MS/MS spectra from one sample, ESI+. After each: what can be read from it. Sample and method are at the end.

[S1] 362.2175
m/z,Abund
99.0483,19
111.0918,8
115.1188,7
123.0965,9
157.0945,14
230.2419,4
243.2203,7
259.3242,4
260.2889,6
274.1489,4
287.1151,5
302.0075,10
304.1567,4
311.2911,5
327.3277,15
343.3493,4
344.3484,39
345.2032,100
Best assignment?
Ion formula C17H32NO7+; adduct and structure open. This scan alone may not settle the call. RT 967 s.

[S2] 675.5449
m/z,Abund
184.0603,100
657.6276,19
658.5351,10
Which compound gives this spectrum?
Tentative composition C37H76N2O6P+. RT 975 s.

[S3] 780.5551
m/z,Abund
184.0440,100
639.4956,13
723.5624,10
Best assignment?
Tentative composition C44H79NO8P+. This scan alone may not settle the call. RT 979 s.
Peak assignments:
- 639.4956 C34H72O8P+ (C10H7N lost)

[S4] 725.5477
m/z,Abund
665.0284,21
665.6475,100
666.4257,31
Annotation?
Tentative composition C39H77N2NaO6P+. What was isolated is the M+2 isotope of that ion. RT 983 s.

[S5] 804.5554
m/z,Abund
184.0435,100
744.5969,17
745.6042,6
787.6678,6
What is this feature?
Tentative composition C46H79NO8P+. Class: Glycerophospholipids. This scan alone may not settle the call. RT 994 s.

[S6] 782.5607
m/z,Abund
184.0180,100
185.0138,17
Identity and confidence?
Tentative composition C44H79NO8P+. What was isolated is the M+2 isotope of that ion. RT 1011 s.

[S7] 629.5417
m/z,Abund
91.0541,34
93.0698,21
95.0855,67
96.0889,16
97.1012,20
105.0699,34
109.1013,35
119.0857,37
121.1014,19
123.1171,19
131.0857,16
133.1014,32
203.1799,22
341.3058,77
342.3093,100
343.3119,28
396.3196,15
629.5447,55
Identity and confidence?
Tentative composition C41H71O4+. What was isolated is the M+2 isotope of that ion. RT 1020 s.

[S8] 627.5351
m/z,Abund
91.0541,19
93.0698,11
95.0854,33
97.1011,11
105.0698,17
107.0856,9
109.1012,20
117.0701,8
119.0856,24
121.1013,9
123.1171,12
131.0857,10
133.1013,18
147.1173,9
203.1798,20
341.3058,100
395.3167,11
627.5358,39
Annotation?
Tentative composition C41H71O4+. RT 1026 s.
Peak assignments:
- 627.5358 precursor
- 395.3167 C24H43O4+
- 341.3058 C21H41O3+
- 203.1798 C15H23+
- 147.1173 C11H15+
- 133.1013 C10H13+
- 131.0857 C10H11+
- 123.1171 C9H15+
- 121.1013 C9H13+
- 119.0856 C9H11+
- 117.0701 C9H9+
- 109.1012 C8H13+
- 107.0856 C8H11+
- 105.0698 C8H9+
- 97.1011 C7H13+
- 95.0854 C7H11+
- 93.0698 C7H9+
- 91.0541 C7H7+

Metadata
Instrument: LTQ Velos ETD
Run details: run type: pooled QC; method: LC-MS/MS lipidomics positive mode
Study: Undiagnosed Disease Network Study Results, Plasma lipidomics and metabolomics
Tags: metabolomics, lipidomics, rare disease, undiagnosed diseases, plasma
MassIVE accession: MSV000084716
